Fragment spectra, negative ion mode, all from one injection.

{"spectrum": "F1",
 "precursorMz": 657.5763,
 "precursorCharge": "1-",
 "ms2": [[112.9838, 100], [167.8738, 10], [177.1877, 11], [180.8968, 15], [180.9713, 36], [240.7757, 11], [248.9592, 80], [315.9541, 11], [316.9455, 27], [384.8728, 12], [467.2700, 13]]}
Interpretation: Reads as inorganic or metal-containing ion. (p = 0.80). Observed at 789 s. Energy setting: 25.

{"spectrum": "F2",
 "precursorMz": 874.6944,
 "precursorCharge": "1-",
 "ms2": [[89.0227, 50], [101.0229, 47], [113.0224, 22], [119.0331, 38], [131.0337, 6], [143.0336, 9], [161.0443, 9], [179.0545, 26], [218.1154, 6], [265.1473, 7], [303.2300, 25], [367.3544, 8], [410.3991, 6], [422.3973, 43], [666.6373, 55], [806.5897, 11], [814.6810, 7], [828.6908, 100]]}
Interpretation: Composition C49H96NO11-; not identified further. Observed at 800 s. Energy setting: 25.

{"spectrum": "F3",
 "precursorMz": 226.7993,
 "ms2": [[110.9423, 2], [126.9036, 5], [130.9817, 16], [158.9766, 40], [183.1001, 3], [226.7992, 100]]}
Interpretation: Reads as inorganic or metal-containing ion. (p = 0.80) The spectrum may be mixed. Observed at 814 s. Energy setting: 25.

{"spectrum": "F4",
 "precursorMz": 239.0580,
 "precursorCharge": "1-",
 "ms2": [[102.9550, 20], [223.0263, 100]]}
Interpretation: Candidate ion formulas, none certain: C11H12ClN2O2- 0.29; C8H15O6S- 0.13. Observed at 822 s. Energy setting: 25.

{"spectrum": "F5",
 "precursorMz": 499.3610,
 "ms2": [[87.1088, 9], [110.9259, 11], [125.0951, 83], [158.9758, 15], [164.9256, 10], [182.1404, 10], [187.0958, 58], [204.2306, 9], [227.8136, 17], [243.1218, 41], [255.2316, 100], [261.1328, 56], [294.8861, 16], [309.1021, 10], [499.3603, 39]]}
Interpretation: Candidate ion formulas, none certain: C22H52N4O6P- 0.22. Observed at 833 s. Energy setting: 25.

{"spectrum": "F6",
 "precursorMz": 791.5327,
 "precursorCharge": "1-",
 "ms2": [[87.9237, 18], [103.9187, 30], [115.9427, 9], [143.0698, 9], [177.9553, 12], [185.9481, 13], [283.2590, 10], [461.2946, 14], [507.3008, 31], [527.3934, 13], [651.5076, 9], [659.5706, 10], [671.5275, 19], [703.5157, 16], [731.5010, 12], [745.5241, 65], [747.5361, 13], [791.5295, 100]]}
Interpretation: Unknown. Observed at 824 s. Energy setting: 25.

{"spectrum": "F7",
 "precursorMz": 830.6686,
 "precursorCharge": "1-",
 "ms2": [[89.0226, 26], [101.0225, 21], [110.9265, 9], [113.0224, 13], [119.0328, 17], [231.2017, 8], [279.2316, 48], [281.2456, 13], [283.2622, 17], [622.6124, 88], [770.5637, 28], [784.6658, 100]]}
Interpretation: Composition C47H92NO10-; not identified further. Observed at 793 s. Energy setting: 25.

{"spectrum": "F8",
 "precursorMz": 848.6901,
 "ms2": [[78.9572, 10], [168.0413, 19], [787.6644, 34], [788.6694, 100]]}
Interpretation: Precursor loses C2H4O2 to 788.6694. [M+HCOO]- of SM 41:0;O2, C46H95N2O6P. The selected precursor is its M+1 isotope peak. (p = 0.91). Observed at 802 s. Energy setting: 25.

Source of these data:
Instrument: Thermo Q Exactive Plus Orbitrap
Preparation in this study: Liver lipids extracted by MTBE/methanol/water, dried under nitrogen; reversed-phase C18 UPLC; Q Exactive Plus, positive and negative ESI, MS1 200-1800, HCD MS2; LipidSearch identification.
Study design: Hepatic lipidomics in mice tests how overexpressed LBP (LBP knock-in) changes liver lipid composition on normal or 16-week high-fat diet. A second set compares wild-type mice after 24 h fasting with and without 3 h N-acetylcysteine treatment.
Method: negative mode, reversed phase C18
Run type: pooled QC
Run details: material: Liver; chromatography: Reversed phase; ACQUITY UPLC CSH C18 (100 x 2.1mm,1.7um)
Study: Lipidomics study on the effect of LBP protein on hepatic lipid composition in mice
